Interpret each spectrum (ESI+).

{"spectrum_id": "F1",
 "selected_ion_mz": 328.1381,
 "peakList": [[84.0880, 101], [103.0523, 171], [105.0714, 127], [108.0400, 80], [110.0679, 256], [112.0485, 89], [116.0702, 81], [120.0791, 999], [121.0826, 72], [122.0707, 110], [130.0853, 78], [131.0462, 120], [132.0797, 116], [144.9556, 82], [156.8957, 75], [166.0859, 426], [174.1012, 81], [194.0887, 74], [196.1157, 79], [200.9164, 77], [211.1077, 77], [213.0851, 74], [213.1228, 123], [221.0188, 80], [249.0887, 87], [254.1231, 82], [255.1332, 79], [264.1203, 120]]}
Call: C15H22NO7+; most likely C15H21NO7 as [M+H]+. No structure assigned. Likely class: Carboxylic acids and derivatives. A better scan would help confirm this. Confidence 0.90. Retention 0.8 min.
Peak assignments: 264.1203 = C14H18NO4+ loss of CH2O2 + H2O; 196.1157 = C7H18NO5+; 166.0859 = C9H12NO2+; 132.0797 = C9H10N+; 130.0853 = C6H12NO2+; 120.0791 = C8H10N+; 116.0702 = C5H10NO2+

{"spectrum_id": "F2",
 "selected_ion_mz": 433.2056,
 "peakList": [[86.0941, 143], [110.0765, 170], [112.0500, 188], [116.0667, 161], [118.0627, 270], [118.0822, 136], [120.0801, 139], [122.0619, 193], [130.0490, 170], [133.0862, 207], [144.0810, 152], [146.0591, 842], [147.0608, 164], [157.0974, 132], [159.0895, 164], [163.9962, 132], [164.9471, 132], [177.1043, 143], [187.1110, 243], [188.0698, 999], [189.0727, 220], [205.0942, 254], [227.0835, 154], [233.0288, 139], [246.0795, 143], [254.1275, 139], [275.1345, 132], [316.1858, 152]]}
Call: C21H29N4O6+; most likely C21H28N4O6 as [M+H]+. No structure assigned. A better scan would help confirm this. Confidence 0.72. Retention 2.4 min.
Candidates for C21H28N4O6 [M+H]+, with the chance of each: CC(C)C(NC(=O)C(N)CCC(=O)NC(Cc1c[nH]c2ccccc12)C(=O)O)C(=O)O (in silico) (0.04); CC(C)C(NC(=O)C(N)CCC(=O)O)C(=O)NC(Cc1c[nH]c2ccccc12)C(=O)O (0.03); CC(C)(C)OC(=O)NC(CCC(=O)NC(Cc1c[nH]c2ccccc12)C(=O)O)C(N)=O (0.03); something else (0.90)
Peak assignments: 275.1345 = C10H19N4O5+; 254.1275 = C15H16N3O+; 233.0288 = C9H5N4O4+; 227.0835 = C18H11+; 188.0698 = C11H10NO2+; 187.1110 = C13H15O+; 157.0974 = C7H13N2O2+; 146.0591 = C9H8NO+; 144.0810 = C10H10N+; 130.0490 = C5H8NO3+; 120.0801 = C8H10N+; 112.0500 = C4H6N3O+

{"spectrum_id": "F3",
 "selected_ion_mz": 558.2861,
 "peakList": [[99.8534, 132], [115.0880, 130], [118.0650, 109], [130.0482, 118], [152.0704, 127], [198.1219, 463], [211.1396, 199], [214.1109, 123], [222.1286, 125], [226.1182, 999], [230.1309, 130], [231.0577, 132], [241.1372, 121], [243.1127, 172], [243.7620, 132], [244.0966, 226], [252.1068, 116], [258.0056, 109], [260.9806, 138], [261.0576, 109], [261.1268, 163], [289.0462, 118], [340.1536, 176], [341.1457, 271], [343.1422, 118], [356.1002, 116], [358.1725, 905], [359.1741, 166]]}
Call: C23H40N7O9+; most likely C23H39N7O9 as [M+H]+. No structure assigned. Likely class: Polypeptides. A better scan would help confirm this. Confidence 0.84. Retention 2.6 min.
Candidates for C23H39N7O9 [M+H]+, with the chance of each: CC(C)CC(NC(=O)C(N)CO)C(=O)N1CCCC1C(=O)NC(CCC(N)=O)C(=O)NC(CC(N)=O)C(=O)O (0.13); CCC(C)C(NC(=O)C(N)CO)C(=O)N1CCCC1C(=O)NC(CCC(N)=O)C(=O)NC(CC(N)=O)C(=O)O (in silico) (0.07); something else (0.80)
Peak assignments: 358.1725 = C14H24N5O6+; 343.1422 = C10H23N4O9+; 341.1457 = C14H21N4O6+; 244.0966 = C14H14NO3+; 243.1127 = C14H15N2O2+; 226.1182 = C10H16N3O3+; 211.1396 = C6H19N4O4+; 152.0704 = C8H10NO2+; 118.0650 = C8H8N+

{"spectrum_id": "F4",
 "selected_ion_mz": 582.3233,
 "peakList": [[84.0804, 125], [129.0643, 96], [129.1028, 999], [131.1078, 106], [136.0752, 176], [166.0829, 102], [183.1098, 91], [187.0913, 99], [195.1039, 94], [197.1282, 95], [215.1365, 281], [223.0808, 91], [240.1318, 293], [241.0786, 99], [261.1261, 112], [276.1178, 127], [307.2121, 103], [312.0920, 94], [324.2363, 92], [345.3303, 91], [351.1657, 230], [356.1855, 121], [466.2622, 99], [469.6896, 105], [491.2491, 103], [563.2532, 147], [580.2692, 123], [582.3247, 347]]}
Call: C26H44N7O8+; most likely C26H43N7O8 as [M+H]+. No structure assigned. A better scan would help confirm this. Confidence 0.73. Retention 2.6 min.
Peak assignments: 582.3247 = C26H44N7O8+ precursor; 491.2491 = C24H35N4O7+ loss of C2H9N3O; 351.1657 = C16H23N4O5+; 312.0920 = C11H14N5O6+; 261.1261 = C19H17O+; 197.1282 = C10H17N2O2+; 136.0752 = C8H10NO+; 129.1028 = C6H13N2O+; 84.0804 = C5H10N+

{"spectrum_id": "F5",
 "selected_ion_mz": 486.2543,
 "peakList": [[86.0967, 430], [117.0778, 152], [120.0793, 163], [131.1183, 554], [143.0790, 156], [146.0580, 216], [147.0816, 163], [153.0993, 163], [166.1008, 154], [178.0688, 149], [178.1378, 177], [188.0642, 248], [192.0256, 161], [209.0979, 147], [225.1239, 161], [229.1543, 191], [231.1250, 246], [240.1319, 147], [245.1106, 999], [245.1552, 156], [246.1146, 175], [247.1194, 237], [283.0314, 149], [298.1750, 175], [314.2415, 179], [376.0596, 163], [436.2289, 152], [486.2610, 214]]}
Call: By mass alone: 131.1183 C6H15N2O+, 86.0967 C5H12N+. Commonly read as 86.0967 (leucine or isoleucine immonium), though other structures fit. No formula scored well. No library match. Retention 2.6 min.

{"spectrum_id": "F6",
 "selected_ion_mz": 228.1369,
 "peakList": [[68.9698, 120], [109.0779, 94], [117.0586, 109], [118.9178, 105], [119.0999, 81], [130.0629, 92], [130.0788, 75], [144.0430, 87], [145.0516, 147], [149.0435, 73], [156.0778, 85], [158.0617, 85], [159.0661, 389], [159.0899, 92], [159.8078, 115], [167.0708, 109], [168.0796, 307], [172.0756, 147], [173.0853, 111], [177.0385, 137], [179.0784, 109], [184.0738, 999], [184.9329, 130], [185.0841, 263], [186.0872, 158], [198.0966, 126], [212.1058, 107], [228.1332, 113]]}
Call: Ranked ion formulas (unconfirmed): C15H18NO+ (score 0.68, explains 46%). If right, neutral C15H17NO, [M+H]+. Under C15H18NO+: peaks explained: 212.1058 C14H14NO+, 184.0738 C12H10NO+, 172.0756 C11H10NO+, 168.0796 C12H10N+, 144.0430 C9H6NO+. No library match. Retention 4.9 min.

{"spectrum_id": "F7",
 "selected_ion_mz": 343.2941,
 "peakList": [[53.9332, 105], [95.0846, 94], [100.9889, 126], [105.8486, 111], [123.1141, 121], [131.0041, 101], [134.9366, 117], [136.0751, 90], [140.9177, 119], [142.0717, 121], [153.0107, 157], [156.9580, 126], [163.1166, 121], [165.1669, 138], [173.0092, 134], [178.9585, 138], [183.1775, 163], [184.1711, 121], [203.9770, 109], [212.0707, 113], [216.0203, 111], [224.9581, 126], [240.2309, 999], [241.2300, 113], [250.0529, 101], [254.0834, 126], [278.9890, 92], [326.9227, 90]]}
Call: Ion formula probably C19H39N2O3+. Some main peaks are unassigned, so the spectrum may be mixed. Retention 5.5 min.

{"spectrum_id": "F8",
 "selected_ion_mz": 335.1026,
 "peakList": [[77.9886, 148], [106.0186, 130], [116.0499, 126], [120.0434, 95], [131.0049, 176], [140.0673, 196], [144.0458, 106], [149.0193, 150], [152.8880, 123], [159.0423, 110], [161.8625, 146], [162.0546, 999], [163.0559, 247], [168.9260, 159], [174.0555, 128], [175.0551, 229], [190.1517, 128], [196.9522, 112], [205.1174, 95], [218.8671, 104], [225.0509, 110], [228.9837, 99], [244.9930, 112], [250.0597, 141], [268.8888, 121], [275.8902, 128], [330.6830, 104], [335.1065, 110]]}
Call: Ion formula probably C19H15N2O4+. Some main peaks are unassigned, so the spectrum may be mixed. Retention 5.8 min.

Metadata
Study organism: Homo sapiens
MS platform: maXis
Preparation in this study: Isolates grown on Todd Hewitt agar plates, extracted and analyzed by LC-MS on a maXis qTOF.
Material: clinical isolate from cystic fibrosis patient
Medium: Todd Hewitt agar
Study: CF Strains Todd Hewitt Agar
Accession: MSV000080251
